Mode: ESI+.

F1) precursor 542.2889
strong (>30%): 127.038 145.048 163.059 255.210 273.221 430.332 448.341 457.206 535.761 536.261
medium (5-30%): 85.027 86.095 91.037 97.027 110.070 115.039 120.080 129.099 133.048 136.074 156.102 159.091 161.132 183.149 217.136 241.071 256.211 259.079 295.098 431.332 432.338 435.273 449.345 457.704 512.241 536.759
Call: Low-mass fragments fit 161.132 C12H17+, 120.080 C8H10N+, 115.039 C5H7O3+, 110.070 C5H8N3+, 86.095 C5H12N+. RT 4.1 min.

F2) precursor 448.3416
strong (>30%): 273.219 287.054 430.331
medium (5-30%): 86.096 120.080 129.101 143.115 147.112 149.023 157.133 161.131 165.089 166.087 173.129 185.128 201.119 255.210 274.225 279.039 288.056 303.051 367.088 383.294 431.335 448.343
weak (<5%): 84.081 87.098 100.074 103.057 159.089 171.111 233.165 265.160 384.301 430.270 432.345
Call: Composition C27H46NO4+; not identified further. RT 4.1 min.
Annotated peaks: 84.081 C5H10N+; 86.096 C5H12N+; 120.080 C8H10N+; 149.023 C8H5O3+; 161.131 C12H17+; 165.089 C10H13O2+; 255.210 C19H27+; 273.219 C19H29O+; 383.294 C26H39O2+ (loss of CH7NO2); 430.331 C27H44NO3+ (loss of H2O); 448.343 C27H46NO4+ precursor

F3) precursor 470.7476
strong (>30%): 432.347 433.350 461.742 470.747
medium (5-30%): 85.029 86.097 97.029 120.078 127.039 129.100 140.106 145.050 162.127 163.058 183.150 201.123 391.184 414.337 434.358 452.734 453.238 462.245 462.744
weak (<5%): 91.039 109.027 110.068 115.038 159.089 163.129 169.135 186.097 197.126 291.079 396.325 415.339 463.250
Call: Low-mass fragments fit 162.127 C11H16N+, 86.097 C5H12N+, 85.029 C4H5O2+. RT 4.2 min.

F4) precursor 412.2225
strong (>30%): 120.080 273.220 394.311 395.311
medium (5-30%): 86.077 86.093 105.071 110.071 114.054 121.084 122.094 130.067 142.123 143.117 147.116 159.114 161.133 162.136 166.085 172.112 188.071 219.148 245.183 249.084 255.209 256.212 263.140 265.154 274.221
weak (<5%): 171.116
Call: Tentatively Phe-Val-Phe, CC(C)C(NC(=O)C(N)Cc1ccccc1)C(=O)NC(Cc1ccccc1)C(=O)O or a related isomer (C23H29N3O4, [M+H]+). RT 4.2 min.

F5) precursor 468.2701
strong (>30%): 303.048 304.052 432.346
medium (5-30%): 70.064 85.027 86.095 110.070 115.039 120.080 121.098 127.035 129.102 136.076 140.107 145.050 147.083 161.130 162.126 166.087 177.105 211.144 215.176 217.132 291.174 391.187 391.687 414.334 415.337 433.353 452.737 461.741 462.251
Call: Low-mass fragments fit 162.126 C11H16N+, 140.107 C8H14NO+, 120.080 C8H10N+, 115.039 C5H7O3+, 110.070 C5H8N3+, 86.095 C5H12N+, 85.027 C4H5O2+, 70.064 C4H8N+. RT 4.2 min.

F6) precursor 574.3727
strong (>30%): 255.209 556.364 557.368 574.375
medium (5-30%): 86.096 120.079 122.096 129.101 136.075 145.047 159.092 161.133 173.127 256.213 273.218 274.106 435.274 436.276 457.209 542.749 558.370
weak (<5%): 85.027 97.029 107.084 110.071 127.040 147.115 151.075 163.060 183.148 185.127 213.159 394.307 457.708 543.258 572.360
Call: Low-mass fragments fit 122.096 C8H12N+, 120.079 C8H10N+, 86.096 C5H12N+. RT 4.2 min.

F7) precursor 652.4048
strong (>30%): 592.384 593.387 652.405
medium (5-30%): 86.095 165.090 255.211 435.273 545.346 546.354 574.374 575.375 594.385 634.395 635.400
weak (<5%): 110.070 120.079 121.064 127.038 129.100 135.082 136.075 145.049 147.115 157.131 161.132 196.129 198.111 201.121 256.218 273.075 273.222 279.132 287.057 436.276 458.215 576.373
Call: Likely formula C35H57NO10 ([M+H]+, ion C35H58NO10+). RT 4.2 min.
Chance of each structure for C35H57NO10 [M+H]+: CC(=O)OC1CC(CO)CNC12OC1CC3C4CCC5CC(OC6OC(CO)C(O)C(O)C6O)CCC5(C)C4CCC3(C)C1C2C (in silico) (21%); none of these (79%)
Annotated peaks: 86.095 C5H12N+; 120.079 C8H10N+; 136.075 C8H10NO+; 165.090 C10H13O2+; 255.211 C19H27+; 435.273 C25H39O6+; 545.346 C32H49O7+; 574.374 C33H52NO7+ (loss of C2H6O3); 592.384 C33H54NO8+ (loss of C2H4O2); 634.395 C35H56NO9+ (loss of H2O); 652.405 C35H58NO10+ precursor

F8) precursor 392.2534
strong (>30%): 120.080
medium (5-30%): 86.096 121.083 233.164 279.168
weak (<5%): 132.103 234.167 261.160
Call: Tentatively Phe-Leu-Ile, CCC(C)C(NC(=O)C(CC(C)C)NC(=O)C(N)Cc1ccccc1)C(=O)O or a related isomer (C21H33N3O4, [M+H]+). Class: Polypeptides. RT 4.2 min.
Annotated peaks: 86.096 C5H12N+; 120.080 C8H10N+; 233.164 C14H21N2O+; 279.168 C15H23N2O3+

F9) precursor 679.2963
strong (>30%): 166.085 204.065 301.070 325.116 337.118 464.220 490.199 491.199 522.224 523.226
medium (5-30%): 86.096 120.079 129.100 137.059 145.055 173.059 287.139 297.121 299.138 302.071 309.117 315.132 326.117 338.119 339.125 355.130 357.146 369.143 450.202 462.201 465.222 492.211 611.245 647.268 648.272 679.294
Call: [M+H]+ of C35H42N4O10; best candidate, uncertain: Hv-NCC-1, COC(=O)C1C(=O)c2c([nH]c(Cc3[nH]c(C=O)c(C)c3CCO)c2C)C1c1[nH]c(CC2NC(=O)C(C(O)CO)=C2C)c(C)c1CCC(=O)O. RT 4.3 min.
Chance of each structure for C35H42N4O10 [M+H]+: Hv-NCC-1, COC(=O)C1C(=O)c2c([nH]c(Cc3[nH]c(C=O)c(C)c3CCO)c2C)C1c1[nH]c(CC2NC(=O)C(C(O)CO)=C2C)c(C)c1CCC(=O)O (66%); none of these (34%)
Annotated peaks: 86.096 C5H12N+; 129.100 C6H13N2O+; 137.059 C8H9O2+; 166.085 C9H12NO2+; 173.059 C11H9O2+; 204.065 C11H10NO3+; 287.139 C19H17N3+•; 297.121 C17H17N2O3+; 299.138 C17H19N2O3+; 315.132 C17H19N2O4+; 325.116 C18H17N2O4+; 337.118 C19H17N2O4+; 369.143 C20H21N2O5+; 462.201 C26H28N3O5+; 490.199 C32H28NO4+; 492.211 C27H30N3O6+; 522.224 C33H32NO5+; 523.226 C25H35N2O10+; 611.245 C34H35N4O7+ (loss of CH8O3); 647.268 C34H39N4O9+ (loss of CH4O); 648.272 C34H40N4O9+•; 679.294 C35H43N4O10+ precursor

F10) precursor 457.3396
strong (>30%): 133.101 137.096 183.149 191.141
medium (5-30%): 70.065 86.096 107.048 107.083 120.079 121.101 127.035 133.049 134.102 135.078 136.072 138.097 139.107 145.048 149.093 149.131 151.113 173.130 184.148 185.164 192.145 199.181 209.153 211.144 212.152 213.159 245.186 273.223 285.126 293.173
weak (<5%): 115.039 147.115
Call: Low-mass fragments fit 149.131 C11H17+, 137.096 C9H13O+, 133.101 C10H13+, 121.101 C9H13+, 120.079 C8H10N+, 86.096 C5H12N+, 70.065 C4H8N+. RT 4.3 min.

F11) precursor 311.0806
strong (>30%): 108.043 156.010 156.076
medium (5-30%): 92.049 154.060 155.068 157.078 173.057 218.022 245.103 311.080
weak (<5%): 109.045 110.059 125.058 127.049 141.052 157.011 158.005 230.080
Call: [M+H]+ of C12H14N4O4S, probably Sulfadimethoxine, COc1cc(NS(=O)(=O)c2ccc(N)cc2)nc(OC)n1. RT 4.3 min.
Chance of each structure for C12H14N4O4S [M+H]+: Sulfadimethoxine, COc1cc(NS(=O)(=O)c2ccc(N)cc2)nc(OC)n1 (79%); sulphamoprine, COc1cc(OC)nc(NS(=O)(=O)c2ccc(N)cc2)n1 (9%); Sulfadoxine, COc1ncnc(NS(=O)(=O)c2ccc(N)cc2)c1OC (5%); none of these (7%)
Annotated peaks: 92.049 C6H6N+; 108.043 C6H6NO+; 127.049 C5H7N2O2+; 154.060 C6H8N3O2+; 155.068 C8H11O3+; 156.010 C6H6NO2S+; 156.076 C6H10N3O2+; 218.022 C6H8N3O4S+ (loss of C6H7N); 245.103 C12H13N4O2+ (loss of H2O2S); 311.080 C12H15N4O4S+ precursor

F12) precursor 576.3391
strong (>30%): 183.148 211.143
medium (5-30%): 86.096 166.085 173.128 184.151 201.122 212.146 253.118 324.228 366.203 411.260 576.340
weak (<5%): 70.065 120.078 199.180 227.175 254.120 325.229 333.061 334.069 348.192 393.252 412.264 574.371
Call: Ion formula probably C29H46N5O7+. This scan alone may not settle the call. RT 4.3 min.
Annotated peaks: 70.065 C4H8N+; 86.096 C5H12N+; 166.085 C9H12NO2+; 173.128 C8H17N2O2+; 183.148 C10H19N2O+; 201.122 C9H17N2O3+; 211.143 C11H19N2O2+; 253.118 C12H17N2O4+; 366.203 C23H28NO3+; 576.340 C29H46N5O7+ precursor

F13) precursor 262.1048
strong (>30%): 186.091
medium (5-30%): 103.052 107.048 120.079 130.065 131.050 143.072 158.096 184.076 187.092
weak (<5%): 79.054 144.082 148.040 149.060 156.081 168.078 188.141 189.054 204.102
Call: Likely formula C12H17NO4 ([M+Na]+, ion C12H17NNaO4+). Another ion of the same compound would help confirm this. RT 4.4 min.
Annotated peaks: 107.048 C7H7O+; 120.079 C8H10N+; 130.065 C9H8N+; 158.096 C11H12N+; 186.091 C12H12NO+ (loss of H5NaO3); 204.102 C12H14NO2+ (loss of H3NaO2)

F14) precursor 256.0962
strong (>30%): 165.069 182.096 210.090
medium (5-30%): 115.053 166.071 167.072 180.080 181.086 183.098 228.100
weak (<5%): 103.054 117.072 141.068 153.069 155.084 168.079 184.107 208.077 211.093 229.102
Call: [M+H]+ of C15H13NO3; best candidate, uncertain: O=Cc1ccc2n1C(Cc1ccccc1)C(=O)OC2. RT 4.4 min.
Chance of each structure for C15H13NO3 [M+H]+: O=Cc1ccc2n1C(Cc1ccccc1)C(=O)OC2 (54%); O=C(O)Cc1cc2c([nH]1)C(=O)c1ccccc1CC2 (4%); none of these (42%)
Annotated peaks: 115.053 C9H7+; 141.068 C11H9+; 155.084 C12H11+; 165.069 C13H9+ (loss of C2H5NO3); 167.072 C12H9N+•; 168.079 C12H10N+ (loss of C3H4O3); 180.080 C13H10N+ (loss of C2H4O3); 182.096 C13H12N+ (loss of C2H2O3); 210.090 C14H12NO+ (loss of CH2O2); 228.100 C14H14NO2+ (loss of CO)

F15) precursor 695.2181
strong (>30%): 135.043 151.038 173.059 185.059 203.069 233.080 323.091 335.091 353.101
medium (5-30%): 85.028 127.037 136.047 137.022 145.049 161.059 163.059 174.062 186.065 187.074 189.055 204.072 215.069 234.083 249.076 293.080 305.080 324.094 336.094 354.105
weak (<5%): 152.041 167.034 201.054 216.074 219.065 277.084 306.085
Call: Tentatively OCC1OC(OC2C(O)C(CO)OC(Oc3cc4c(cc3C3OCC5C(c6ccc7c(c6)OCO7)OCC35)OCO4)C2O)C(O)C(O)C1O or a related isomer (C32H38O17, [M+H]+). Class: Lignan glycosides. RT 4.5 min.
Chance of each structure for C32H38O17 [M+H]+: Neocuscutoside C, OCC1OC(OCC2OC(Oc3cc4c(cc3C3OCC5C(c6ccc7c(c6)OCO7)OCC35)OCO4)C(O)C(O)C2O)C(O)C(O)C1O (20%); Sesaminol glucosyl-(1->2)-glucoside, OCC1OC(OC2C(Oc3cc4c(cc3C3OCC5C(c6ccc7c(c6)OCO7)OCC35)OCO4)OC(CO)C(O)C2O)C(O)C(O)C1O (16%); OCC1OC(OC2C(CO)OC(Oc3cc4c(cc3C3OCC5C(c6ccc7c(c6)OCO7)OCC35)OCO4)C(O)C2O)C(O)C(O)C1O (7%); OCC1OC(OC2C(O)C(CO)OC(Oc3cc4c(cc3C3OCC5C(c6ccc7c(c6)OCO7)OCC35)OCO4)C2O)C(O)C(O)C1O (4%); none of these (53%)
Annotated peaks: 85.028 C4H5O2+; 127.037 C6H7O3+; 135.043 C8H7O2+; 137.022 C7H5O3+; 145.049 C6H9O4+; 151.038 C8H7O3+; 161.059 C10H9O2+; 163.059 C6H11O5+; 173.059 C11H9O2+; 185.059 C12H9O2+; 187.074 C12H11O2+; 189.055 C11H9O3+; 203.069 C12H11O3+; 215.069 C13H11O3+; 219.065 C12H11O4+; 233.080 C13H13O4+; 249.076 C13H13O5+; 293.080 C18H13O4+; 305.080 C19H13O4+; 323.091 C19H15O5+; 335.091 C20H15O5+; 353.101 C20H17O6+

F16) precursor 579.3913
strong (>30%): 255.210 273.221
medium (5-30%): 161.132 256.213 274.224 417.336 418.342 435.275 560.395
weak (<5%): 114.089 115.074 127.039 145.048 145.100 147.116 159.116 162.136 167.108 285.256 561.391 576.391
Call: [M+H]+ of C33H54O8; probably Timosaponin a1, CC1CCC2(OC1)OC1CC3C4CCC5CC(OC6OC(CO)C(O)C(O)C6O)CCC5(C)C4CCC3(C)C1C2C or a near isomer. RT 4.5 min.
Chance of each structure: Timosaponin a1, CC1CCC2(OC1)OC1CC3C4CCC5CC(OC6OC(CO)C(O)C(O)C6O)CCC5(C)C4CCC3(C)C1C2C as [M+H]+ (48%); Asparagoside B, CC(CCC1(O)OC2CC3C4CCC5CC(O)CCC5(C)C4CCC3(C)C2C1C)COC1OC(CO)C(O)C(O)C1O as [M+H-H2O]+ (5%); CC1CCC2(OC1)OC1CC3C4CCC5CC(OC(O)C(O)=C(O)C(O)CCO)CCC5(C)C4CCC3(C)C1C2C as [M+H]+ (3%); none of these (44%)
Annotated peaks: 145.048 C6H9O4+; 147.116 C11H15+; 161.132 C12H17+; 255.210 C19H27+; 273.221 C19H29O+; 417.336 C27H45O3+

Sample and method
Source given for the study: food metagenome
MS platform: maXis
Sample: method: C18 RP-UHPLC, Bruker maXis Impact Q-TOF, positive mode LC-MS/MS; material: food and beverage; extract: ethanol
Study: Global Foodomics dataset 3500
Keywords: food
MassIVE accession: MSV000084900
